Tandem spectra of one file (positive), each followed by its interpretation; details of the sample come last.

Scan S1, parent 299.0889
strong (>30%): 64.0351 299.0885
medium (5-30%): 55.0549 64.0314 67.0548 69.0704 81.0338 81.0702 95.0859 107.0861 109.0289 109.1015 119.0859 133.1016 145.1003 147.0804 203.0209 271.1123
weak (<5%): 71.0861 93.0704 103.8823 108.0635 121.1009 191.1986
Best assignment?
Small ions: 119.0859 C9H11+, 109.1015 C8H13+, 109.0289 C6H5O2+, 107.0861 C8H11+, 95.0859 C7H11+, 93.0704 C7H9+, 81.0702 C6H9+, 81.0338 C5H5O+, 71.0861 C5H11+, 69.0704 C5H9+, 67.0548 C5H7+, 55.0549 C4H7+. No formula scored well. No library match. RT = 3.8 min

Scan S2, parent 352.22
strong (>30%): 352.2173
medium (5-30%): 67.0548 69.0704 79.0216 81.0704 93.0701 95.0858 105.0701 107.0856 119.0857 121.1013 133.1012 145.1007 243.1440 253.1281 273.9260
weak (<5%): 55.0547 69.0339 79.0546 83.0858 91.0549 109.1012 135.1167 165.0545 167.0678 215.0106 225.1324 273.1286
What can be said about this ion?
Small ions: 119.0857 C9H11+, 109.1012 C8H13+, 107.0856 C8H11+, 105.0701 C8H9+, 95.0858 C7H11+, 93.0701 C7H9+, 91.0549 C7H7+, 83.0858 C6H11+, 81.0704 C6H9+, 79.0546 C6H7+, 69.0704 C5H9+, 69.0339 C4H5O+, 67.0548 C5H7+, 55.0547 C4H7+. Commonly read as 91.0549 (benzyl or tropylium), though other structures fit. No formula scored well. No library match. RT = 3.9 min

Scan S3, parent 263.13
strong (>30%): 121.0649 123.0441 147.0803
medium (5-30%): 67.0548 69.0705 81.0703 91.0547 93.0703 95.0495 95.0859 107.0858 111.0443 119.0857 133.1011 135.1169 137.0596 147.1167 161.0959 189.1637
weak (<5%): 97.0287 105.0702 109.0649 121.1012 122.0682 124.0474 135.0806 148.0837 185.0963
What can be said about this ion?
Small ions: 119.0857 C9H11+, 107.0858 C8H11+, 95.0859 C7H11+, 95.0495 C6H7O+, 93.0703 C7H9+, 91.0547 C7H7+, 81.0703 C6H9+, 69.0705 C5H9+, 67.0548 C5H7+. No formula scored well. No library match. RT = 3.9 min

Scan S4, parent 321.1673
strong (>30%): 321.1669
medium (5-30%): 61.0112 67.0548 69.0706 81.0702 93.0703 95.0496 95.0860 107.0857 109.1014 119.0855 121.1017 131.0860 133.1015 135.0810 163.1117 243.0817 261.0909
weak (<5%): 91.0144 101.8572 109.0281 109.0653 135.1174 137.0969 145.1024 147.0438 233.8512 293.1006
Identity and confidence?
Small ions: 137.0969 C9H13O+, 135.0810 C9H11O+, 131.0860 C10H11+, 119.0855 C9H11+, 109.1014 C8H13+, 109.0653 C7H9O+, 107.0857 C8H11+, 95.0860 C7H11+, 95.0496 C6H7O+, 93.0703 C7H9+, 81.0702 C6H9+, 69.0706 C5H9+, 67.0548 C5H7+. No formula scored well. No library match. RT = 3.9 min

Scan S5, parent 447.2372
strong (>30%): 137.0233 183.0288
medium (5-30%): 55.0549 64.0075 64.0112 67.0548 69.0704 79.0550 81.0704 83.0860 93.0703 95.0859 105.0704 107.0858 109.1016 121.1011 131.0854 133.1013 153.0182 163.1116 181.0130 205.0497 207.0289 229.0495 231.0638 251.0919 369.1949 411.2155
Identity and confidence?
Small ions: 131.0854 C10H11+, 109.1016 C8H13+, 107.0858 C8H11+, 105.0704 C8H9+, 95.0859 C7H11+, 93.0703 C7H9+, 83.0860 C6H11+, 81.0704 C6H9+, 79.0550 C6H7+, 69.0704 C5H9+, 67.0548 C5H7+, 55.0549 C4H7+. No formula scored well. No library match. RT = 4.0 min

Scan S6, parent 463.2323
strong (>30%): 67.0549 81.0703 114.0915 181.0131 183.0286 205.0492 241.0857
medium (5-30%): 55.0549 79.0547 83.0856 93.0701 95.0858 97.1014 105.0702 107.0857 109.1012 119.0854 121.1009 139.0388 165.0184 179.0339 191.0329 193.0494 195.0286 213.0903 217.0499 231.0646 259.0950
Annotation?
Small ions: 119.0854 C9H11+, 114.0915 C6H12NO+, 109.1012 C8H13+, 107.0857 C8H11+, 105.0702 C8H9+, 97.1014 C7H13+, 95.0858 C7H11+, 93.0701 C7H9+, 83.0856 C6H11+, 81.0703 C6H9+, 79.0547 C6H7+, 67.0549 C5H7+, 55.0549 C4H7+. No formula scored well. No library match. RT = 4.0 min

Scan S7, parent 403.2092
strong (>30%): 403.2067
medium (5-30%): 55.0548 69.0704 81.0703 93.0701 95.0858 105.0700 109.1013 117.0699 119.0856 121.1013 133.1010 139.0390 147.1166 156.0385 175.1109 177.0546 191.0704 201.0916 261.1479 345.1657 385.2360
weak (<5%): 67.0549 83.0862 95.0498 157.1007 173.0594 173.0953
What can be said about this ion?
Small ions: 139.0390 C7H7O3+, 119.0856 C9H11+, 117.0699 C9H9+, 109.1013 C8H13+, 105.0700 C8H9+, 95.0858 C7H11+, 95.0498 C6H7O+, 93.0701 C7H9+, 83.0862 C6H11+, 81.0703 C6H9+, 69.0704 C5H9+, 67.0549 C5H7+, 55.0548 C4H7+. No formula scored well. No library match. RT = 4.0 min

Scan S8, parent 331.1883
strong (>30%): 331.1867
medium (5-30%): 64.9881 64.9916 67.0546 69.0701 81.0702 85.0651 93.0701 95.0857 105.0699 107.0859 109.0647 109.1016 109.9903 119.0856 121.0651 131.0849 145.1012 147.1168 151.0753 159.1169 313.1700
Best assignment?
Small ions: 159.1169 C12H15+, 145.1012 C11H13+, 121.0651 C8H9O+, 119.0856 C9H11+, 109.1016 C8H13+, 107.0859 C8H11+, 105.0699 C8H9+, 95.0857 C7H11+, 93.0701 C7H9+, 85.0651 C5H9O+, 81.0702 C6H9+, 69.0701 C5H9+, 67.0546 C5H7+. No formula scored well. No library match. RT = 4.1 min

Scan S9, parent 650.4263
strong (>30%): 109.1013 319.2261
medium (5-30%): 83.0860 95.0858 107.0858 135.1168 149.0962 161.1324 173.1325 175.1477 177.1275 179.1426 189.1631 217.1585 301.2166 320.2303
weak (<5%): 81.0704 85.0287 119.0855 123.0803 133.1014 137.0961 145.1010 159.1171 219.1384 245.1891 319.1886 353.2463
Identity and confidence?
Small ions: 173.1325 C13H17+, 161.1324 C12H17+, 149.0962 C10H13O+, 109.1013 C8H13+, 107.0858 C8H11+, 95.0858 C7H11+, 83.0860 C6H11+. No formula scored well. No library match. RT = 4.1 min

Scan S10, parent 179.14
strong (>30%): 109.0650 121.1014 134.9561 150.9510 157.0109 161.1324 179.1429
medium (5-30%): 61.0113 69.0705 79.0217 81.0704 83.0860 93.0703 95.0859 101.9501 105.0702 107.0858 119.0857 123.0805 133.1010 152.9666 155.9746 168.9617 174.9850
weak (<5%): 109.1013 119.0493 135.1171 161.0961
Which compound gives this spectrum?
Small ions: 119.0857 C9H11+, 83.0860 C6H11+, 69.0705 C5H9+. No formula scored well. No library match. RT = 4.2 min

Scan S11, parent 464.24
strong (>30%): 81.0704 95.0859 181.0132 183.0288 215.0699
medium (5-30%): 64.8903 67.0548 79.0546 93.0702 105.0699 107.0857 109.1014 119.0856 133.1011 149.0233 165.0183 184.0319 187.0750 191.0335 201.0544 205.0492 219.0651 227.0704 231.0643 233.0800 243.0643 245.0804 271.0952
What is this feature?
Small ions: 119.0856 C9H11+, 109.1014 C8H13+, 107.0857 C8H11+, 105.0699 C8H9+, 95.0859 C7H11+, 93.0702 C7H9+, 81.0704 C6H9+, 79.0546 C6H7+, 67.0548 C5H7+. No formula scored well. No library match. RT = 4.2 min

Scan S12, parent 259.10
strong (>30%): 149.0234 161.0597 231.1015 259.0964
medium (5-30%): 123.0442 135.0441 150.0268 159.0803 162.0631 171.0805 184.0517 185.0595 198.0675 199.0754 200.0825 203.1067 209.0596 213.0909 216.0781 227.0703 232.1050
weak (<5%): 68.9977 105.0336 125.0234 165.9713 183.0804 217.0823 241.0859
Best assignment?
Reads as calcium adduct ion (CaC14H19O2+). (p = 0.63). RT = 4.2 min

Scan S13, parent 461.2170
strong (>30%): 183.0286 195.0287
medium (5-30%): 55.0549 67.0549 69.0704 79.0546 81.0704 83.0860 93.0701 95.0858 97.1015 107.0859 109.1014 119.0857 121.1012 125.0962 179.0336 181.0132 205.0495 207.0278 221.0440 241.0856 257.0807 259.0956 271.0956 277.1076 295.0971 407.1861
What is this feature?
Small ions: 125.0962 C8H13O+, 119.0857 C9H11+, 109.1014 C8H13+, 107.0859 C8H11+, 97.1015 C7H13+, 95.0858 C7H11+, 93.0701 C7H9+, 83.0860 C6H11+, 81.0704 C6H9+, 79.0546 C6H7+, 69.0704 C5H9+, 67.0549 C5H7+, 55.0549 C4H7+. No formula scored well. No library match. RT = 4.3 min

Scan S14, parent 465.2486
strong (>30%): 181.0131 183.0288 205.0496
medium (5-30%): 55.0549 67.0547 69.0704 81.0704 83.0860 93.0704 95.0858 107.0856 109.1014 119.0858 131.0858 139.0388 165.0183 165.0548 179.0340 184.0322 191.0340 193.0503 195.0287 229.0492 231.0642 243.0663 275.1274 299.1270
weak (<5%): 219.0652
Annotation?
Small ions: 131.0858 C10H11+, 119.0858 C9H11+, 109.1014 C8H13+, 107.0856 C8H11+, 95.0858 C7H11+, 93.0704 C7H9+, 83.0860 C6H11+, 81.0704 C6H9+, 69.0704 C5H9+, 67.0547 C5H7+, 55.0549 C4H7+. No formula scored well. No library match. RT = 4.4 min

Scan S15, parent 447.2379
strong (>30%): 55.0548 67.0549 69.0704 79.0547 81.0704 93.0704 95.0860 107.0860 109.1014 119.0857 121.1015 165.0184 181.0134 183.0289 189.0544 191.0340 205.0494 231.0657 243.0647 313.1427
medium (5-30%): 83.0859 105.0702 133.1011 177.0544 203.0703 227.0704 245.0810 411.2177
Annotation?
Small ions: 119.0857 C9H11+, 109.1014 C8H13+, 107.0860 C8H11+, 105.0702 C8H9+, 95.0860 C7H11+, 93.0704 C7H9+, 83.0859 C6H11+, 81.0704 C6H9+, 79.0547 C6H7+, 69.0704 C5H9+, 67.0549 C5H7+, 55.0548 C4H7+. No formula scored well. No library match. RT = 4.4 min

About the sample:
Organism: Euphorbiaceae
Mass spectrometer: Q-Exactive Plus
Preparation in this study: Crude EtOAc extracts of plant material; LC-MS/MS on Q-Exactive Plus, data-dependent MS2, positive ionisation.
Setting: New Caledonia
Method: Q-Exactive Plus, ddMS2, positive mode
Material: plant crude extract
Extract: ethyl acetate
Dataset: New Caledonian Euphorbiaceae part2
MassIVE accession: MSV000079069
